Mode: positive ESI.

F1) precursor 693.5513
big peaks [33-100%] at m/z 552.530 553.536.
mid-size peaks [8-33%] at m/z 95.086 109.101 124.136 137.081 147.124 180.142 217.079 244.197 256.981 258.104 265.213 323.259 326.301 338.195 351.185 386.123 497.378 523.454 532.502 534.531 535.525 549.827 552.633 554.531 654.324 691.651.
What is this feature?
Mass differences fit C2H8NO4P to 552.530. Small ions: 147.124 C5H15N4O+, 95.086 C7H11+. Eluted at 144 s.

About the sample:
Sample origin: Homo sapiens
Acquired on: maXis
Study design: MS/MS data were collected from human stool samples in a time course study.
Material: stool
Method: maXis instrument, MS/MS
Data set: Human Stool Study from Human Stool
